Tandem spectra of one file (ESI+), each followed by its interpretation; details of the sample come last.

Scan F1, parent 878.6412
85.1013 38 (C6H13+) / 87.0441 15 (C4H7O2+) / 89.0598 100 (C4H9O2+) / 99.1164 7 (C7H15+) / 100.9388 3 / 101.0961 4 / 117.0912 14 (C6H13O2+) / 131.0702 5 (C6H11O3+) / 133.0858 70 (C6H13O3+) / 141.1637 8 (C10H21+) / 175.0980 4 / 177.1122 28 (C8H17O4+) / 221.1387 3 / 326.8040 3 / 360.9023 3 / 547.3270 4 / 556.3563 4 / 878.6349 10 (C43H92NO16+ precursor)
Interpretation: Tentatively CCCCCCCCCCCCCOCCOCCOCCOCCOCCOCCOCCOCCOCCOCCOCCOCCOCCOCCOCCO or a related isomer (C43H88O16, [M+NH4]+). Confidence 0.52. It comes off at 348 s.
Candidates for C43H88O16 [M+NH4]+, with the chance of each: CCCCCCCCCCCCCOCCOCCOCCOCCOCCOCCOCCOCCOCCOCCOCCOCCOCCOCCOCCO: 15% | other: 85%

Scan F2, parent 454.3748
75.0442 3 / 85.1013 100 (C6H13+) / 87.0439 3 / 89.0598 87 (C4H9O2+) / 99.1168 12 (C7H15+) / 103.0753 7 (C5H11O2+) / 133.0859 79 (C6H13O3+) / 141.1636 17 (C10H21+) / 151.0965 5 (C6H15O4+) / 177.1120 15 (C8H17O4+) / 195.1219 4 (C8H19O5+) / 221.1380 6 (C10H21O5+) / 239.1490 49 (C10H23O6+) / 279.1799 3 / 283.1761 4 / 297.1909 25 (C13H29O7+) / 411.2882 4 / 437.3467 11 (C23H49O7+)
Interpretation: Likely formula C23H48O7 ([M+NH4]+, ion C23H52NO7+). Class: Organooxygen compounds. Confidence 0.98. It comes off at 314 s.
Candidates for C23H48O7 [M+NH4]+, with the chance of each: CCCCCCCCCCCOCCOCCOCCOCCOCCOCCO: 10% | CCCCCCCCCCOCC(C)OCCOCCOCCOCCOCCO (in silico): 10% | other: 80%

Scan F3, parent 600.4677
85.1012 18 (C6H13+) / 87.0441 6 (C4H7O2+) / 89.0597 100 (C4H9O2+) / 97.1011 4 (C7H13+) / 99.1168 3 / 111.1168 3 / 113.1323 2 / 117.0909 8 (C6H13O2+) / 133.0858 54 (C6H13O3+) / 169.1949 2 / 177.1120 19 (C8H17O4+) / 213.2210 2 / 221.1381 4 / 257.2473 8 (C16H33O2+) / 301.2737 5 (C18H37O3+) / 415.2532 4 / 583.4410 10 (C30H63O10+) / 600.4670 4 (C30H66NO10+ precursor)
Interpretation: Tentatively CCCCCCCCCCOCC(C)OCC(C)OCCOCCOCCOCCOCCOCCOCCO or a related isomer (C30H62O10, [M+NH4]+). Class: Organooxygen compounds. Confidence 0.50. It comes off at 341 s.
Candidates for C30H62O10 [M+NH4]+, with the chance of each: CCCCCCCCCCOCC(C)OCC(C)OCCOCCOCCOCCOCCOCCOCCO: 50% | Polidocanol, CCCCCCCCCCCCOCCOCCOCCOCCOCCOCCOCCOCCOCCO: 3% | other: 47%

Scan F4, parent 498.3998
83.0857 3 / 85.1013 90 (C6H13+) / 87.0441 5 (C4H7O2+) / 89.0598 100 (C4H9O2+) / 97.1012 2 / 99.1168 11 (C7H15+) / 103.0753 6 (C5H11O2+) / 133.0859 72 (C6H13O3+) / 141.1637 14 (C10H21+) / 177.1121 34 (C8H17O4+) / 195.1226 4 / 221.1387 2 / 239.1490 4 / 283.1751 46 (C12H27O7+) / 323.2064 3 / 341.2171 12 (C15H33O8+) / 481.3734 10 (C25H53O8+) / 498.4002 3 (C25H56NO8+ precursor)
Interpretation: Tentatively CCCCCCCCCCCOCCOCCOCCOCCOCCOCCOCCO or a related isomer (C25H52O8, [M+NH4]+). Class: Organooxygen compounds. Confidence 0.53. It comes off at 318 s.
Candidates for C25H52O8 [M+NH4]+, with the chance of each: CCCCCCCCCCCOCCOCCOCCOCCOCCOCCOCCO: 53% | other: 47%

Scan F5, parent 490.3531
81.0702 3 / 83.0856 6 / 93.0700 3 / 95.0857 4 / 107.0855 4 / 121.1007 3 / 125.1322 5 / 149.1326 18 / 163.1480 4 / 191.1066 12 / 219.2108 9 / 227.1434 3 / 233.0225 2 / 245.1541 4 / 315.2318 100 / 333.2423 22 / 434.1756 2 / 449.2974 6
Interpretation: Candidate ion formulas, none certain: C29H48NO5+ 0.83. If C29H48NO5+: main product ions: 333.2423 C21H33O3+, 315.2318 C21H31O2+, 219.2108 C16H27+, 191.1066 C12H15O2+, 149.1326 C11H17+, 125.1322 C9H17+, 107.0855 C8H11+, 83.0856 C6H11+. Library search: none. It comes off at 408 s.

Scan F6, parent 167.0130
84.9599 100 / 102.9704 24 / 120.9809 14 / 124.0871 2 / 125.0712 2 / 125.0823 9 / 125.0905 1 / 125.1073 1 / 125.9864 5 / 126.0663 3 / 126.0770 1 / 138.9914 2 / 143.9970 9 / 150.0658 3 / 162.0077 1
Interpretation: Likely inorganic or metal-containing ion. Confidence 0.80. It comes off at 427 s.

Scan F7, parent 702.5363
83.0856 4 / 85.1012 56 (C6H13+) / 87.0441 11 (C4H7O2+) / 89.0597 100 (C4H9O2+) / 99.1168 7 (C7H15+) / 111.1169 4 / 117.0909 18 (C6H13O2+) / 131.0701 6 (C6H11O3+) / 133.0858 80 (C6H13O3+) / 139.1480 3 / 141.1638 12 (C10H21+) / 177.1120 29 (C8H17O4+) / 199.2055 4 (C13H27O+) / 221.1381 4 (C10H21O5+) / 257.2478 5 (C16H33O2+) / 371.2274 10 (C16H35O9+) / 503.3035 11 (C22H47O12+) / 702.5337 10 (C35H76NO12+ precursor)
Interpretation: Likely formula C35H72O12 ([M+NH4]+, ion C35H76NO12+). Confidence 0.78. It comes off at 360 s.
Candidates for C35H72O12 [M+NH4]+, with the chance of each: CCCCCCCCCCCCCOCCOCCOCCOCCOCCOCCOCCOCCOCCOCCOCCO: 47% | CC(C)CCCCCCCCCCOCCOCCOCCOCCOCCOCCOCCOCCOCCOCCOCCO: 4% | other: 49%

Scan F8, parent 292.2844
85.1011 22 (C6H13+) / 89.0597 67 / 107.0702 100 (C4H11O3+) / 114.8438 4 / 115.9976 4 / 226.0291 5 / 275.2577 16 (C16H35O3+)
Interpretation: Tentatively 2-(2-dodecoxyethoxy)ethanol, CCCCCCCCCCCCOCCOCCO or a related isomer (C16H34O3, [M+NH4]+). Class: Organooxygen compounds. Confidence 0.54. It comes off at 357 s.
Candidates for C16H34O3 [M+NH4]+, with the chance of each: 2-(2-dodecoxyethoxy)ethanol, CCCCCCCCCCCCOCCOCCO: 54% | 2-[2-(10-methylundecoxy)ethoxy]ethanol, CC(C)CCCCCCCCCOCCOCCO: 4% | 2-[2-(9-methylundecoxy)ethoxy]ethanol, CCC(C)CCCCCCCCOCCOCCO: 3% | other: 39%

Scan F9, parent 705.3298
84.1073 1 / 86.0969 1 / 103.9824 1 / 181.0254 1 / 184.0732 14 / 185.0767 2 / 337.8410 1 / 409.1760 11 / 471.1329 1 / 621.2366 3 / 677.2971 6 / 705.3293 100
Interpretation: Neutral losses: C2H4 to 677.2971. Low-mass fragments fit 86.0969 C5H12N+. No formula scored well. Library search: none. It comes off at 448 s.

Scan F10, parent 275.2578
80.9480 5 / 85.1012 30 (C6H13+) / 89.0597 100 / 107.0703 66 (C4H11O3+) / 267.2063 6
Interpretation: [M+H]+ of C16H34O3; probably 2-(2-dodecoxyethoxy)ethanol, CCCCCCCCCCCCOCCOCCO or a near isomer. Confidence 0.76. It comes off at 356 s.
Candidates for C16H34O3 [M+H]+, with the chance of each: 2-(2-dodecoxyethoxy)ethanol, CCCCCCCCCCCCOCCOCCO: 76% | other: 24%

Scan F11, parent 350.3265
85.1013 19 (C6H13+) / 89.0597 90 / 90.9768 1 / 97.1013 2 / 99.1168 3 / 107.0702 8 (C4H11O3+) / 113.1324 1 / 130.0860 1 / 133.0859 33 / 141.1630 1 / 151.0965 100 (C6H15O4+) / 169.1967 1 / 179.1273 2 / 191.8377 1 / 257.2481 3 / 319.2841 57 (C18H39O4+) / 333.3003 6 (C19H41O4+) / 350.3268 11 (C19H44NO4+ precursor)
Interpretation: [M+NH4]+ of C19H40O4; probably 2-[2-(2-tridecoxyethoxy)ethoxy]ethanol, CCCCCCCCCCCCCOCCOCCOCCO or a near isomer. Class: Organooxygen compounds. Confidence 0.71. It comes off at 353 s.
Candidates for C19H40O4 [M+NH4]+, with the chance of each: 2-[2-(2-tridecoxyethoxy)ethoxy]ethanol, CCCCCCCCCCCCCOCCOCCOCCO: 71% | other: 29%

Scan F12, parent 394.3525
85.1013 18 (C6H13+) / 87.0442 2 / 89.0598 100 / 97.1012 3 / 99.1167 2 / 107.0703 9 (C4H11O3+) / 113.1323 3 / 133.0859 50 / 151.0963 7 (C6H15O4+) / 169.1950 2 / 177.1120 15 / 195.1226 60 (C8H19O5+) / 257.2475 5 / 301.2730 2 / 334.2084 3 / 363.3105 99 (C20H43O5+) / 377.3260 9 (C21H45O5+) / 394.3521 13 (C21H48NO5+ precursor)
Interpretation: Likely formula C21H44O5 ([M+NH4]+, ion C21H48NO5+). Class: Organooxygen compounds. This scan alone may not settle the call. Confidence 0.91. It comes off at 352 s.
Candidates for C21H44O5 [M+NH4]+, with the chance of each: 2-[2-[2-(2-tridecoxyethoxy)ethoxy]ethoxy]ethanol, CCCCCCCCCCCCCOCCOCCOCCOCCO: 12% | 2-[2-[2-(2-tridecan-7-yloxyethoxy)ethoxy]ethoxy]ethanol, CCCCCCC(CCCCCC)OCCOCCOCCOCCO: 6% | CCCCCCCCCCCC(C)OCCOCCOCCOCCO (in silico): 4% | other: 78%

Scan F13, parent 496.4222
83.0857 7 (C6H11+) / 85.1013 100 (C6H13+) / 89.0598 92 / 97.1012 8 (C7H13+) / 99.1169 15 (C7H15+) / 101.0959 4 (C6H13O+) / 117.0911 33 (C6H13O2+) / 133.0859 57 / 141.1637 24 (C10H21+) / 144.1803 4 / 147.1016 8 (C7H15O3+) / 177.1121 16 / 199.2044 5 / 235.1497 5 / 257.2473 9 (C16H33O2+) / 283.1751 56 (C12H27O7+) / 455.3518 22 / 479.3941 7 (C26H55O7+)
Interpretation: Tentatively 3,6,9,12,15,18-Hexaoxadotriacontan-1-ol, CCCCCCCCCCCCCCOCCOCCOCCOCCOCCOCCO or a related isomer (C26H54O7, [M+NH4]+). Confidence 0.55. It comes off at 400 s.
Candidates for C26H54O7 [M+NH4]+, with the chance of each: 3,6,9,12,15,18-Hexaoxadotriacontan-1-ol, CCCCCCCCCCCCCCOCCOCCOCCOCCOCCOCCO: 55% | other: 45%

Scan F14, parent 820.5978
83.0856 5 (C6H11+) / 85.1013 75 (C6H13+) / 87.0441 17 (C4H7O2+) / 89.0598 100 (C4H9O2+) / 97.1012 3 / 99.1168 10 (C7H15+) / 111.1167 3 / 117.0909 9 (C6H13O2+) / 131.0702 6 (C6H11O3+) / 133.0859 75 (C6H13O3+) / 139.1487 3 / 141.1638 15 (C10H21+) / 175.0966 4 (C8H15O4+) / 177.1120 25 (C8H17O4+) / 199.2049 4 / 221.1391 5 (C10H21O5+) / 547.3306 10 (C24H51O13+) / 820.5974 11 (C40H86NO15+ precursor)
Interpretation: Tentatively CCCCCCCCCCCCOCCOCCOCCOCCOCCOCCOCCOCCOCCOCCOCCOCCOCCOCCO or a related isomer (C40H82O15, [M+NH4]+). Class: Organooxygen compounds. Confidence 0.54. It comes off at 328 s.
Candidates for C40H82O15 [M+NH4]+, with the chance of each: CCCCCCCCCCCCOCCOCCOCCOCCOCCOCCOCCOCCOCCOCCOCCOCCOCCOCCO: 54% | other: 46%

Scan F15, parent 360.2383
81.0701 4 (C6H9+) / 93.0700 2 / 95.0856 8 (C7H11+) / 105.0336 41 (C7H5O+) / 105.0700 2 / 119.0855 4 (C9H11+) / 121.1014 4 (C9H13+) / 133.1010 3 / 135.1169 3 / 137.1326 2 / 161.1326 15 (C12H17+) / 163.0755 100 (C10H11O2+) / 177.1639 4 / 179.1431 21 (C12H19O+) / 197.1537 5 (C12H21O2+) / 205.1587 2 / 223.1698 4 / 283.1906 3
Interpretation: Likely formula C18H30O6 ([M+NH4]+, ion C18H34NO6+). This scan alone may not settle the call. Confidence 0.75. It comes off at 315 s.

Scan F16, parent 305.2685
83.0856 7 (C6H11+) / 85.1013 95 (C6H13+) / 89.0598 96 / 90.9768 14 / 96.9318 2 / 97.1007 6 (C7H13+) / 99.1167 5 (C7H15+) / 103.0755 4 (C5H11O2+) / 107.0703 100 (C4H11O3+) / 133.0852 3 / 141.1642 3 / 151.0959 6 (C6H15O4+) / 165.1121 23 (C7H17O4+)
Interpretation: Tentatively 2-[2-(2-undecoxyethoxy)ethoxy]ethanol, CCCCCCCCCCCOCCOCCOCCO or a related isomer (C17H36O4, [M+H]+). Class: Organooxygen compounds. Confidence 0.58. It comes off at 323 s.
Candidates for C17H36O4 [M+H]+, with the chance of each: 2-[2-(2-undecoxyethoxy)ethoxy]ethanol, CCCCCCCCCCCOCCOCCOCCO: 58% | 2-[2-[2-(8-methyldecoxy)ethoxy]ethoxy]ethanol, CCC(C)CCCCCCCOCCOCCOCCO: 4% | 2-[2-[2-(2-methyldecoxy)ethoxy]ethoxy]ethanol, CCCCCCCCC(C)COCCOCCOCCO: 3% | other: 35%

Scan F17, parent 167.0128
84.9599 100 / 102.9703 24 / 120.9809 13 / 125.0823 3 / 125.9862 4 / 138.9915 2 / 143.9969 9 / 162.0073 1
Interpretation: Likely inorganic or metal-containing ion. Confidence 0.80. It comes off at 319 s.

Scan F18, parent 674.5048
85.1013 58 (C6H13+) / 87.0442 11 (C4H7O2+) / 89.0598 100 (C4H9O2+) / 99.1168 7 (C7H15+) / 103.0755 5 (C5H11O2+) / 107.0703 3 / 117.0912 4 / 131.0704 5 (C6H11O3+) / 133.0860 79 (C6H13O3+) / 141.1638 10 (C10H21+) / 175.0968 4 / 177.1122 29 (C8H17O4+) / 221.1392 4 (C10H21O5+) / 283.1753 4 / 459.2804 18 (C20H43O11+) / 499.3109 2 / 657.4795 3 / 674.5054 7 (C33H72NO12+ precursor)
Interpretation: Tentatively CCCCCCCCCCCOCCOCCOCCOCCOCCOCCOCCOCCOCCOCCOCCO or a related isomer (C33H68O12, [M+NH4]+). Class: Organooxygen compounds. Confidence 0.60. It comes off at 313 s.
Candidates for C33H68O12 [M+NH4]+, with the chance of each: CCCCCCCCCCCOCCOCCOCCOCCOCCOCCOCCOCCOCCOCCOCCO: 60% | other: 40%

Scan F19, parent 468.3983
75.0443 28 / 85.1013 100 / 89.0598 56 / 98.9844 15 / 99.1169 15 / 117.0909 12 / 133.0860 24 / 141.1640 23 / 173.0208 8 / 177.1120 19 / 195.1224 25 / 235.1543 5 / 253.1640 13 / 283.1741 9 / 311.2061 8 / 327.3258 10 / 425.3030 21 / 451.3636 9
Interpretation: Low-mass fragments fit 141.1640 C10H21+, 133.0860 C6H13O3+, 99.1169 C7H15+, 89.0598 C4H9O2+, 85.1013 C6H13+, 75.0443 C3H7O2+. No formula scored well. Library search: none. It comes off at 336 s.

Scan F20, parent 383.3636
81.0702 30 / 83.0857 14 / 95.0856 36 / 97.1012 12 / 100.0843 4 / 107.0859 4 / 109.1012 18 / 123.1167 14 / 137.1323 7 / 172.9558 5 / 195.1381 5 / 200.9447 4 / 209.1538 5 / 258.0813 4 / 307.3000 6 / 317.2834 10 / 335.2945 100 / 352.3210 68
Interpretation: Neutral losses: CH5N to 352.3210. Low-mass fragments fit 137.1323 C10H17+, 123.1167 C9H15+, 109.1012 C8H13+, 97.1012 C7H13+, 95.0856 C7H11+, 83.0857 C6H11+, 81.0702 C6H9+. Candidate ion formulas, none certain: C23H47N2O2+ 0.27. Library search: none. It comes off at 387 s.

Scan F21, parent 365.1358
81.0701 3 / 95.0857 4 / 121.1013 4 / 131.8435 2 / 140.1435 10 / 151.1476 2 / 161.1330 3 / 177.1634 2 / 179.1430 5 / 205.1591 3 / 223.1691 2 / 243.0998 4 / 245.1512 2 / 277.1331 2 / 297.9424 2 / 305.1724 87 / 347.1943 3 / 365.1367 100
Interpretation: Low-mass fragments fit 140.1435 C9H18N+, 95.0857 C7H11+. No formula scored well. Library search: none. It comes off at 319 s.

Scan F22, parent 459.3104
81.0701 7 (C6H9+) / 83.0857 11 (C6H11+) / 93.0700 10 (C7H9+) / 95.0855 8 (C7H11+) / 107.0856 12 (C8H11+) / 121.1013 6 (C9H13+) / 125.1325 8 (C9H17+) / 127.0754 6 (C7H11O2+) / 135.1169 5 (C10H15+) / 147.1172 7 (C11H15+) / 149.1326 40 (C11H17+) / 163.1481 8 (C12H19+) / 173.0962 5 (C12H13O+) / 191.1067 19 (C12H15O2+) / 199.1477 5 (C15H19+) / 219.2113 11 (C16H27+) / 245.1540 9 (C16H21O2+) / 315.2321 100 (C21H31O2+)
Interpretation: Likely formula C28H42O5 ([M+H]+, ion C28H43O5+). Confidence 0.82. It comes off at 405 s.
Candidates for C28H42O5 [M+H]+, with the chance of each: Chaxine B, CC(C)C(C)C=CC(C)C1CCC2C(=CC(=O)OC3(C)CCC(O)CC3=O)C(=O)CCC21C: 19% | other: 81%

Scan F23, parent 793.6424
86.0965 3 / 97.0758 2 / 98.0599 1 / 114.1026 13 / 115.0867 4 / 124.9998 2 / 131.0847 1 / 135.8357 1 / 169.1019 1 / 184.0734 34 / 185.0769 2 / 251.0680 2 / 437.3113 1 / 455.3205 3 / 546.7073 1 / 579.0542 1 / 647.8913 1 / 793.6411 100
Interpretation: Low-mass fragments fit 115.0867 C5H11N2O+, 97.0758 C5H9N2+, 86.0965 C5H12N+. No formula scored well. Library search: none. It comes off at 411 s.

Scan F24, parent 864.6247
83.0857 4 / 85.1013 83 (C6H13+) / 87.0441 24 (C4H7O2+) / 89.0597 100 (C4H9O2+) / 97.1010 3 / 99.1168 9 (C7H15+) / 101.0960 3 / 117.0911 11 (C6H13O2+) / 131.0703 8 (C6H11O3+) / 133.0859 85 (C6H13O3+) / 139.1485 3 / 141.1637 10 (C10H21+) / 175.0962 8 (C8H15O4+) / 177.1122 26 (C8H17O4+) / 199.2049 4 / 221.1382 5 (C10H21O5+) / 591.3580 8 (C26H55O14+) / 864.6219 14 (C42H90NO16+ precursor)
Interpretation: Likely formula C42H86O16 ([M+NH4]+, ion C42H90NO16+). Class: Organooxygen compounds. Confidence 0.88. It comes off at 327 s.
Candidates for C42H86O16 [M+NH4]+, with the chance of each: CCCCCCCCCCCCOCCOCCOCCOCCOCCOCCOCCOCCOCCOCCOCCOCCOCCOCCOCCO: 30% | other: 70%

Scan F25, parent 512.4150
85.1012 30 (C6H13+) / 87.0441 4 (C4H7O2+) / 89.0597 100 (C4H9O2+) / 97.1012 5 (C7H13+) / 99.1167 5 (C7H15+) / 111.1168 3 / 117.0910 7 (C6H13O2+) / 133.0858 62 (C6H13O3+) / 141.1635 3 / 177.1120 19 (C8H17O4+) / 213.2215 3 / 221.1382 4 / 239.1489 6 (C10H23O6+) / 257.2473 8 (C16H33O2+) / 297.1906 3 / 301.2733 5 / 327.2010 9 (C14H31O8+) / 495.3887 20 (C26H55O8+)
Interpretation: [M+NH4]+ of C26H54O8; probably Dodecylheptaglycol, CCCCCCCCCCCCOCCOCCOCCOCCOCCOCCOCCO or a near isomer. Class: Organooxygen compounds. Confidence 0.70. It comes off at 344 s.
Candidates for C26H54O8 [M+NH4]+, with the chance of each: Dodecylheptaglycol, CCCCCCCCCCCCOCCOCCOCCOCCOCCOCCOCCO: 70% | other: 30%

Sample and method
Organism: Tunicata
MS platform: Q Exactive
Preparation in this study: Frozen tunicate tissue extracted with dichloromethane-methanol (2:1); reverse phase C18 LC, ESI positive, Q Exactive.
Extract: dichloromethane-methanol (2:1)
Strain: Didemnum sp 006 RSA SPN Brightorangecrust
Material: tunicate tissue
Method: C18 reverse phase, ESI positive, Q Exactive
Study: IIN OSU South African Tunicate samples curated
Repository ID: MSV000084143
